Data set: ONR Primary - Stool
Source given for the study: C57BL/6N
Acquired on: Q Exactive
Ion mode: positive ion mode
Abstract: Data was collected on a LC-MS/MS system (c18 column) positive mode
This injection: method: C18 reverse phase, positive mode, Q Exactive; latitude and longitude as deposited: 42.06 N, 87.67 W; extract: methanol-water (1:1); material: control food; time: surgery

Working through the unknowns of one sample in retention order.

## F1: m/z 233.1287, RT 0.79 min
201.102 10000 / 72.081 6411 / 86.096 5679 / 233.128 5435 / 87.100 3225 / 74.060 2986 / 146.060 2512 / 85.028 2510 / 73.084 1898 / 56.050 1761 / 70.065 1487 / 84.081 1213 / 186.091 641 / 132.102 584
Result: Best ion formula, uncertain: C13H17N2O2+. This scan alone may not settle the call.
Annotated peaks: 56.050 C3H6N+ | 70.065 C4H8N+ | 72.081 C4H10N+ | 74.060 C3H8NO+ | 84.081 C5H10N+ | 85.028 C4H5O2+ | 86.096 C5H12N+ | 146.060 C9H8NO+ | 186.091 C12H12NO+ | 201.102 C12H13N2O+ | 233.128 C13H17N2O2+ (precursor)

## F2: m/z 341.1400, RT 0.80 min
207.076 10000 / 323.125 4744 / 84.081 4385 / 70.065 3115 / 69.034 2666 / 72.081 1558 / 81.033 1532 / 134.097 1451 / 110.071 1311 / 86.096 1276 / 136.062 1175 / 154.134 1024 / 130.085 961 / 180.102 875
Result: By mass alone: 154.134 C8H16N3+, 136.062 C5H6N5+, 134.097 C9H12N+, 110.071 C5H8N3+, 86.096 C5H12N+, 84.081 C5H10N+, 81.033 C5H5O+, 72.081 C4H10N+, 70.065 C4H8N+, 69.034 C4H5O+. Often a marker: 84.081 (lysine or pipecolate immonium), 70.065 (proline immonium); isomers are possible. Formula: undetermined. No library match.

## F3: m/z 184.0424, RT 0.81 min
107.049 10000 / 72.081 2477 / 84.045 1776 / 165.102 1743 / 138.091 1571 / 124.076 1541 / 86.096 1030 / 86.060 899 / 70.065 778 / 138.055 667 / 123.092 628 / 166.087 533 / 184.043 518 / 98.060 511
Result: Likely formula C8H9NO2S ([M+H]+, ion C8H10NO2S+).
Annotated peaks: 70.065 C4H8N+ | 84.045 C4H6NO+ | 86.060 C4H8NO+ | 98.060 C5H8NO+ | 107.049 C7H7O+ | 124.076 C7H10NO+ | 138.055 C7H8NO2+ | 184.043 C8H10NO2S+ (precursor)

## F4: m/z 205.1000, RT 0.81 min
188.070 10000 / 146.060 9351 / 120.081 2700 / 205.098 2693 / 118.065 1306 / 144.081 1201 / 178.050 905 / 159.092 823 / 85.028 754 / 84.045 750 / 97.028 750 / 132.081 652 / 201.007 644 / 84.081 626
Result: By mass alone: 85.028 C4H5O2+, 84.081 C5H10N+, 84.045 C4H6NO+. Formula: undetermined. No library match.

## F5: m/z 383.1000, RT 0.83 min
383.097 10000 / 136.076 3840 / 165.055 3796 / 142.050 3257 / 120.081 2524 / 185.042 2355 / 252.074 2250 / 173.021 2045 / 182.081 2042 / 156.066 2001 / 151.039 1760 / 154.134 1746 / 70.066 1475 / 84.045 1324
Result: By mass alone: 156.066 C7H10NO3+, 142.050 C6H8NO3+, 136.076 C8H10NO+, 120.081 C8H10N+, 84.045 C4H6NO+, 70.066 C4H8N+. Often a marker: 136.076 (tyrosine immonium), 120.081 (phenylalanine immonium), 84.045 (glutamate or glutamine fragment); isomers are possible. Formula: undetermined. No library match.

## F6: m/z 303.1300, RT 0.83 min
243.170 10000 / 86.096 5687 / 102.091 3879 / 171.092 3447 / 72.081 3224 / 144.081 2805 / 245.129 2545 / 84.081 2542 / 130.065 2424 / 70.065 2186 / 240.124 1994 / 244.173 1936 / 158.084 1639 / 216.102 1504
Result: By mass alone: 144.081 C10H10N+, 130.065 C9H8N+, 102.091 C5H12NO+, 86.096 C5H12N+, 84.081 C5H10N+, 72.081 C4H10N+, 70.065 C4H8N+. Often a marker: 130.065 (indole methylene), 86.096 (leucine or isoleucine immonium), 84.081 (lysine or pipecolate immonium); isomers are possible. Formula: undetermined. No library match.

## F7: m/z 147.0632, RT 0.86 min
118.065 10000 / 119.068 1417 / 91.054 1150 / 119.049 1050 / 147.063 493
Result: Formula: undetermined. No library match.

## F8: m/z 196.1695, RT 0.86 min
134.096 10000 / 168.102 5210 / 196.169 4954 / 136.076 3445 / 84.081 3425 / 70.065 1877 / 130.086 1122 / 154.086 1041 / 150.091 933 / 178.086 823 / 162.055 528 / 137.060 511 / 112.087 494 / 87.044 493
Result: Likely formula C12H21NO ([M+H]+, ion C12H22NO+).
Annotated peaks: 70.065 C4H8N+ | 84.081 C5H10N+ | 134.096 C9H12N+ | 196.169 C12H22NO+ (precursor)

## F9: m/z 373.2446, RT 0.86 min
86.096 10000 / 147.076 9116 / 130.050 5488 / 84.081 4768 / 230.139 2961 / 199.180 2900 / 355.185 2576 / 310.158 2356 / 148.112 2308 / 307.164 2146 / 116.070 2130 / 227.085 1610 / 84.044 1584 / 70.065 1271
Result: Tentatively Ile-Ile-Gln, CCC(C)C(N)C(=O)NC(C(=O)NC(CCC(N)=O)C(=O)O)C(C)CC or a related isomer (C17H32N4O5, [M+H]+).
Structure candidates for C17H32N4O5 [M+H]+, most likely first: 0.16 Ile-Ile-Gln, CCC(C)C(N)C(=O)NC(C(=O)NC(CCC(N)=O)C(=O)O)C(C)CC | 0.05 Ile-Leu-Gln, CCC(C)C(N)C(=O)NC(CC(C)C)C(=O)NC(CCC(N)=O)C(=O)O | 0.04 Leu-Ile-Gln, CCC(C)C(NC(=O)C(N)CC(C)C)C(=O)NC(CCC(N)=O)C(=O)O | 0.04 Leu-Leu-Gln, CC(C)CC(N)C(=O)NC(CC(C)C)C(=O)NC(CCC(N)=O)C(=O)O | 0.71 something else
Annotated peaks: 70.065 C4H8N+ | 84.044 C4H6NO+ | 84.081 C5H10N+ | 86.096 C5H12N+ | 116.070 C5H10NO2+ | 130.050 C5H8NO3+ | 147.076 C5H11N2O3+ | 148.112 C10H14N+ | 199.180 C11H23N2O+ | 230.139 C11H20NO4+

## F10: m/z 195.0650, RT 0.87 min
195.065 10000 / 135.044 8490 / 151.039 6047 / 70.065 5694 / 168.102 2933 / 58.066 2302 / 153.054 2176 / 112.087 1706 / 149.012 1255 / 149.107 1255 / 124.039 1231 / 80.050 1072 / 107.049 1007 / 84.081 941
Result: Neutral losses: C2H2O to 153.054, C2H4O2 to 135.044. By mass alone: 153.054 C8H9O3+, 124.039 C6H6NO2+, 112.087 C5H10N3+, 107.049 C7H7O+, 58.066 C3H8N+. Formula: undetermined. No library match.

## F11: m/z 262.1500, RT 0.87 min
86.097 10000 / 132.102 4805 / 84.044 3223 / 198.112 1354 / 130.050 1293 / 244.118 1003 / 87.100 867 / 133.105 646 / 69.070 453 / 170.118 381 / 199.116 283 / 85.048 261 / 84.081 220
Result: Formula: undetermined. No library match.

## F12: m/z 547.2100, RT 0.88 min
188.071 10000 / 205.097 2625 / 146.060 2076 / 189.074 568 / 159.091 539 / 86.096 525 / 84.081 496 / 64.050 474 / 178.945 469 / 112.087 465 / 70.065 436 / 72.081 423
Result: By mass alone: 159.091 C10H11N2+, 86.096 C5H12N+. Formula: undetermined. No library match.

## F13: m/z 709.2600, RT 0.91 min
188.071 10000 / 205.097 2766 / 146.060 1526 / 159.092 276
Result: Formula candidates: C36H41N2O13+, score 0.13. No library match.

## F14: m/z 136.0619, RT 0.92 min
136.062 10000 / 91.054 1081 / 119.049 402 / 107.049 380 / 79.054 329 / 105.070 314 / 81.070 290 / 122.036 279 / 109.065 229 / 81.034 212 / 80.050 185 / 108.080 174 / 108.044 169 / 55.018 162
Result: Best ion formula, uncertain: C5H6N5+.

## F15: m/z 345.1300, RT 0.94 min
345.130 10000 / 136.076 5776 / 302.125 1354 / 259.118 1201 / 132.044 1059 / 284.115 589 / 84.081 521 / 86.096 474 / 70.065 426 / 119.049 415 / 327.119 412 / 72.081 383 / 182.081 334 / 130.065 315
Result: Neutral losses: HNCO to 302.125. By mass alone: 136.076 C8H10NO+, 130.065 C9H8N+, 86.096 C5H12N+, 84.081 C5H10N+, 72.081 C4H10N+, 70.065 C4H8N+. Often a marker: 136.076 (tyrosine immonium); isomers are possible. Formula candidates: C15H25N2O3S2+, score 0.31. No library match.
